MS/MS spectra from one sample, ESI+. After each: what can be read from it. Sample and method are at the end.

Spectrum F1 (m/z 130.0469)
84.042   286 (C2H7NNaO+ loss of CH2O2)
102.052   57
130.047   999 (C3H9NNaO3+ precursor)
Ion formula probably C3H9NNaO3+. This scan alone may not settle the call. (p = 0.87). tR 22 s.

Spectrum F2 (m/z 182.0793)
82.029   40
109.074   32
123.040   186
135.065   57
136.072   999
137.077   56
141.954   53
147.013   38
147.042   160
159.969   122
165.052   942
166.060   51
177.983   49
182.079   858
Ion formula probably C9H12NO3+. This scan alone may not settle the call. tR 23 s.

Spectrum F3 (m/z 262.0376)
116.993   38
119.046   97
123.039   76
136.071   263
137.077   106
165.054   123 (C9H9O3+ loss of H3NO3S)
182.081   57 (C9H12NO3+ (*Oc1ccc(CC(N)C(=O)O)cc1))
184.057   35
189.007   42
199.007   33
213.969   34
216.032   999 (C8H10NO4S+ loss of CH2O2)
217.036   161
218.986   35
245.008   41 (C9H9O6S+ loss of NH3)
257.061   33
262.038   440 (C9H12NO6S+ precursor)
[M+H]+ of C9H11NO6S, probably tyrosine O-sulfate, NC(Cc1ccc(OS(=O)(=O)O)cc1)C(=O)O. Likely class: Carboxylic acids and derivatives. (p = 0.71). tR 23 s.
Chance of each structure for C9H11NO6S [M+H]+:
- tyrosine O-sulfate, NC(Cc1ccc(OS(=O)(=O)O)cc1)C(=O)O, p=71%
- other, p=29%

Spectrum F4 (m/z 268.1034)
119.032   46 (C4H7O4+ loss of C6H7N5)
136.057   999
137.062   52
139.045   48
154.084   48 (C8H12NO2+ loss of C2H2N4O2)
163.137   40
166.947   54
169.034   50 (C5H5N4O3+ loss of C5H9NO)
227.057   33
243.972   77
249.008   36
268.103   560 (C10H14N5O4+ precursor)
[M+H]+ of C10H13N5O4, probably Adenosine, Nc1ncnc2c1ncn2C1OC(CO)C(O)C1O. (p = 0.76). tR 25 s.
Chance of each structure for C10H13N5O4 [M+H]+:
- Adenosine, Nc1ncnc2c1ncn2C1OC(CO)C(O)C1O, p=76%
- other, p=24%

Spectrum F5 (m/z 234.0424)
86.091   43
119.048   68 (C8H7O+ loss of H5NO4S)
129.046   63
130.044   108
137.055   519
138.056   138
154.086   108 (C8H12NO2+ loss of SO3)
187.103   176
211.861   55
211.932   88
214.974   53
216.056   45
216.883   58
217.014   999 (C8H9O5S+ loss of NH3)
218.021   159
219.006   98
221.001   86
234.043   463 (C8H12NO5S+ precursor)
Likely formula C8H11NO5S ([M+H]+, ion C8H12NO5S+). Likely class: Organic sulfuric acids and derivatives. This scan alone may not settle the call. (p = 0.93). tR 26 s.
Chance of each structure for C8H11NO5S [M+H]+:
- dopamine 3-O-sulfate, NCCc1ccc(O)c(OS(=O)(=O)O)c1, p=36%
- dopamine 4-O-sulfate, NCCc1ccc(OS(=O)(=O)O)c(O)c1, p=10%
- other, p=54%

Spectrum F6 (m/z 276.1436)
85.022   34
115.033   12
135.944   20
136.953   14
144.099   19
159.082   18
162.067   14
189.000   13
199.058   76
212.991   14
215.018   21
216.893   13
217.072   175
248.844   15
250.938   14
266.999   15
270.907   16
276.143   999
Ion formula probably C12H22NO6+. This scan alone may not settle the call. tR 27 s.

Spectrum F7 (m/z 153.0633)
108.041   13 (C4H7NNaO+ loss of CH3NO)
136.037   217 (C5H7NNaO2+ loss of NH3)
137.033   19 (C4H6N2NaO2+ loss of CH4)
153.063   999 (C5H10N2NaO2+ precursor)
Ion formula probably C5H10N2NaO2+. This scan alone may not settle the call. (p = 0.80). tR 27 s.

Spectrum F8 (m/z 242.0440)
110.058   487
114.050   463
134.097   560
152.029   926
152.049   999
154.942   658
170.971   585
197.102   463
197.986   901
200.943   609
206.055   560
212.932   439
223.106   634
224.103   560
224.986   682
Ion formula probably C8H13NNaO4S+. This scan alone may not settle the call. tR 30 s.

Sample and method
Species: Homo sapiens
Acquired on: maXis
Study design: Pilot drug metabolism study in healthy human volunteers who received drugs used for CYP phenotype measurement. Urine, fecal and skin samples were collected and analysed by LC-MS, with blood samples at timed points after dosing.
Material: urine
Clinical group: healthy
Dataset: DrugMetabolism
Tags: fecal, urine, skin, healthy subjects, drug metabolism
